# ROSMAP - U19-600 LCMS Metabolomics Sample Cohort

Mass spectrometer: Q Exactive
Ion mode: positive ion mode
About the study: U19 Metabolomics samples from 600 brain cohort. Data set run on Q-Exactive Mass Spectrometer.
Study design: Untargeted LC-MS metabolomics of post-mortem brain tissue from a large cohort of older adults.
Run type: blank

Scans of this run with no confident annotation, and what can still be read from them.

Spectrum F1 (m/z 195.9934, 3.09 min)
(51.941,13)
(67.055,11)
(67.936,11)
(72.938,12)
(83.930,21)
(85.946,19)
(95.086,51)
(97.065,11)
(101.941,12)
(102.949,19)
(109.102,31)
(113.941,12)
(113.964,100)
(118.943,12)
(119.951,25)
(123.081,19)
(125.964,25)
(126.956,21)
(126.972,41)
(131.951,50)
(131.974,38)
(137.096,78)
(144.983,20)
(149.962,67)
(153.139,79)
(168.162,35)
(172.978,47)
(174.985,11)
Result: Likely inorganic or metal-containing ion. (p = 0.80)

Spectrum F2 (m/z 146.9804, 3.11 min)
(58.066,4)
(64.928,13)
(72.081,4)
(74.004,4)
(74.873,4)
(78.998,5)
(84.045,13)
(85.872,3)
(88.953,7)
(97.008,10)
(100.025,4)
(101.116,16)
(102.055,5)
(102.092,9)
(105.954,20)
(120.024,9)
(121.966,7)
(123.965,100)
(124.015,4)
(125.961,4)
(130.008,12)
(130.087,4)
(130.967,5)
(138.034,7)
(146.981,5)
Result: Likely inorganic or metal-containing ion. (p = 0.80)

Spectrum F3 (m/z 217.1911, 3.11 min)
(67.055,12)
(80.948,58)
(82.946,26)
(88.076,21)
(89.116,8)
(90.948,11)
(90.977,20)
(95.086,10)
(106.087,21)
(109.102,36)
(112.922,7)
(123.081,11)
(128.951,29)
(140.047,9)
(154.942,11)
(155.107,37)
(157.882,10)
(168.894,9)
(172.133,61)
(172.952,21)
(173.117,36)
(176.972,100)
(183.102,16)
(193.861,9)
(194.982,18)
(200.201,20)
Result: Tentative composition C11H25N2O2+. This ion alone may not settle the call. Some main peaks are unassigned, so the spectrum may be mixed.

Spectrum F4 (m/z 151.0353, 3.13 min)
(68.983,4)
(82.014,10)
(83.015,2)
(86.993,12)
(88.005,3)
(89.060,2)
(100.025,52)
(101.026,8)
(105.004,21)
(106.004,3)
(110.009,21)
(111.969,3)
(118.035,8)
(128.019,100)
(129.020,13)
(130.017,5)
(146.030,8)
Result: Reads as magnesium adduct ion (MgC5H7N2O2+). (p = 0.79)

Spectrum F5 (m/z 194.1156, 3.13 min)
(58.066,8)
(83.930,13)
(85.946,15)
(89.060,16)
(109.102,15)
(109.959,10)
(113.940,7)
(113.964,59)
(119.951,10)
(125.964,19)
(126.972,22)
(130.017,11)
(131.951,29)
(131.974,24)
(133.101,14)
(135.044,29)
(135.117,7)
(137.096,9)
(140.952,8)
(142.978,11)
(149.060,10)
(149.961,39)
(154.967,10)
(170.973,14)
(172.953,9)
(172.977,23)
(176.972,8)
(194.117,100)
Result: Likely inorganic or metal-containing ion. This scan alone may not settle the call. (p = 0.78)

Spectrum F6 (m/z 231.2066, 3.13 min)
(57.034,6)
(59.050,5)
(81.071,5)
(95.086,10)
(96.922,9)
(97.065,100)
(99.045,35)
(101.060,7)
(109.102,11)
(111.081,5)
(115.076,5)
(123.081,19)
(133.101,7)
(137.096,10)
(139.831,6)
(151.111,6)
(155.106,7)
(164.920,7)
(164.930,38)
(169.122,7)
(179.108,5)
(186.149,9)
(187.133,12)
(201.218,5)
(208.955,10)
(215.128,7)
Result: Tentative composition C12H27N2O2+. (p = 0.59).
Peaks: 186.149 C10H20NO2+ loss of C2H7N | 123.081 C8H11O+ loss of C4H16N2O | 115.076 C6H11O2+ loss of C6H16N2 | 111.081 C7H11O+ loss of C5H16N2O | 109.102 C8H13+ loss of C4H14N2O2 | 101.060 C5H9O2+ loss of C7H18N2 | 99.045 C5H7O2+ loss of C7H20N2 | 97.065 C6H9O+ loss of C6H18N2O | 95.086 C7H11+ loss of C5H16N2O2 | 81.071 C6H9+ loss of C6H18N2O2 | 59.050 C3H7O+ loss of C9H20N2O | 57.034 C3H5O+ loss of C9H22N2O

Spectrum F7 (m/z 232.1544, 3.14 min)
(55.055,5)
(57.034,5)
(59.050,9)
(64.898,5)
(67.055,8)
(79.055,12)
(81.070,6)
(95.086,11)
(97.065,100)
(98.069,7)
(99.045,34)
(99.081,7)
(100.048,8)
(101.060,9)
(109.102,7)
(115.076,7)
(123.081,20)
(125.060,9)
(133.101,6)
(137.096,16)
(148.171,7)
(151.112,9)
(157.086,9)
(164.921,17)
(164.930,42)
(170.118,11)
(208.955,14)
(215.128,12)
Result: C11H22NO4+; most likely C11H18O4 as [M+NH4]+. No structure assigned. (p = 0.90).
Peaks: 215.128 C11H19O4+ loss of NH3 | 170.118 C9H16NO2+ loss of C2H6O2 | 157.086 C8H13O3+ loss of C3H9NO | 151.112 C10H15O+ loss of CH7NO3 | 137.096 C9H13O+ loss of C2H9NO3 | 133.101 C10H13+ loss of CH9NO4 | 125.060 C7H9O2+ loss of C4H13NO2 | 123.081 C8H11O+ loss of C3H11NO3 | 115.076 C6H11O2+ loss of C5H11NO2 | 109.102 C8H13+ loss of C3H9NO4 | 101.060 C5H9O2+ loss of C6H13NO2 | 99.081 C6H11O+ loss of C5H11NO3 | 99.045 C5H7O2+ loss of C6H15NO2 | 97.065 C6H9O+ loss of C5H13NO3 | 95.086 C7H11+ loss of C4H11NO4 | 81.070 C6H9+ loss of C5H13NO4 | 79.055 C6H7+ loss of C5H15NO4 | 67.055 C5H7+ loss of C6H15NO4 | 59.050 C3H7O+ loss of C8H15NO3 | 57.034 C3H5O+ loss of C8H17NO3 | 55.055 C4H7+ loss of C7H15NO4

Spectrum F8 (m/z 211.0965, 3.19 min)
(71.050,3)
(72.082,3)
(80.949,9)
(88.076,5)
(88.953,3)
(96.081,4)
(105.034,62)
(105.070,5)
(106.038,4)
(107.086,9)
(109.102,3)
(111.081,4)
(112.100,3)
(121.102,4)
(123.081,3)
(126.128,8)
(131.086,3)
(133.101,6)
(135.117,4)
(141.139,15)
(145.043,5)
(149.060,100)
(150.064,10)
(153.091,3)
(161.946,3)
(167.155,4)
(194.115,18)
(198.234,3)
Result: [M+H]+ of C11H14O4; best candidate, uncertain: 2-(2-Hydroxyethoxy)ethyl benzoate, O=C(OCCOCCO)c1ccccc1. (p = 0.60).
Ranked candidates for C11H14O4 [M+H]+: 2-(2-Hydroxyethoxy)ethyl benzoate, O=C(OCCOCCO)c1ccccc1, p=60% | something else, p=40%
Peaks: 149.060 C9H9O2+ loss of C2H6O2 | 133.101 C10H13+ loss of CH2O4 | 107.086 C8H11+ loss of C3H4O4 | 105.070 C8H9+ loss of C3H6O4 | 105.034 C7H5O+ loss of C4H10O3

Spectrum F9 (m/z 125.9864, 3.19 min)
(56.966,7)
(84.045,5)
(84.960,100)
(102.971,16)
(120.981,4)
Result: Reads as calcium adduct ion (CaC3H4NO2+). (p = 0.65)

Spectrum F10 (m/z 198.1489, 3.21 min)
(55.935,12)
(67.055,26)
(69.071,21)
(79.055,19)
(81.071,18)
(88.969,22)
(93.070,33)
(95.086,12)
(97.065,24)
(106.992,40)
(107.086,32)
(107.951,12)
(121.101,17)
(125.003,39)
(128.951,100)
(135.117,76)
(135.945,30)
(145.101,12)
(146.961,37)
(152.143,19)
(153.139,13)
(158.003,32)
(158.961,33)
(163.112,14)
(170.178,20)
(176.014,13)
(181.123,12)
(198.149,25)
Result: Tentative composition C11H20NO2+. Some main peaks are unassigned, so the spectrum may be mixed.

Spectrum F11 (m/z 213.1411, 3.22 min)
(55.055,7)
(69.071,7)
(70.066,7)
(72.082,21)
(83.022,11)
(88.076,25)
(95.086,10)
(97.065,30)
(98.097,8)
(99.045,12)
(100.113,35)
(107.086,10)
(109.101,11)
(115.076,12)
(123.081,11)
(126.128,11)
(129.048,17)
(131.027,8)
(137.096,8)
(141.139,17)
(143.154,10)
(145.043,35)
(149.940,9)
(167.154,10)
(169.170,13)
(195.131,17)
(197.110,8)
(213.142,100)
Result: Neutral losses: H2O to 195.131.

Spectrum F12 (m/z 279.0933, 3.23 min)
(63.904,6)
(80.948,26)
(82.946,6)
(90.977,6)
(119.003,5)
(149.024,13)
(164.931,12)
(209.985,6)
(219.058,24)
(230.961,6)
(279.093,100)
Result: Ion formula C18H16OP+; adduct and structure open. This scan alone may not settle the call.

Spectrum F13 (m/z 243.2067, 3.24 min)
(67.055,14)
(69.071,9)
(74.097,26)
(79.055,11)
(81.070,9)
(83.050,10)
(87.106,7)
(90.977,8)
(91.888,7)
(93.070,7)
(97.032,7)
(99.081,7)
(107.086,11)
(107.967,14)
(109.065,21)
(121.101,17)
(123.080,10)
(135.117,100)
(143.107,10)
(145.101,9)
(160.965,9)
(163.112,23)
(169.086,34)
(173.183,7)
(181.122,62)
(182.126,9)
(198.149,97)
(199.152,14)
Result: Neutral losses: C2H7N to 198.149. Ranked ion formulas (unconfirmed): C13H27N2O2+, score 0.31.

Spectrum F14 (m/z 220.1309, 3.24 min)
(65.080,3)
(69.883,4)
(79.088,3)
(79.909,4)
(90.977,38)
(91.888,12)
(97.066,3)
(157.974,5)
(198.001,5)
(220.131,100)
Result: Likely inorganic or metal-containing ion. This scan alone may not settle the call. (p = 0.78)

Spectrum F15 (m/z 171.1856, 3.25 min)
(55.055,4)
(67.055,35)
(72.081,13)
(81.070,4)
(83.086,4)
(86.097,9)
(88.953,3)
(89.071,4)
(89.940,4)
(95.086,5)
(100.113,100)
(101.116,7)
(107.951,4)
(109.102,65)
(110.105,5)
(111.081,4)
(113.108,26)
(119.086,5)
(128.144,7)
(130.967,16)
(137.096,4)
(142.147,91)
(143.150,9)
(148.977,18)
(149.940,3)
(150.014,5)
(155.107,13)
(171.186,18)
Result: C10H23N2+; most likely C10H22N2 as [M+H]+. No structure assigned. (p = 0.84).
Peaks: 171.186 C10H23N2+ precursor | 128.144 C8H18N+ loss of C2H5N | 113.108 C6H13N2+ loss of C4H10 | 100.113 C6H14N+ loss of C4H9N | 86.097 C5H12N+ loss of C5H11N | 83.086 C6H11+ loss of C4H12N2 | 72.081 C4H10N+ loss of C6H13N | 67.055 C5H7+ loss of C5H16N2
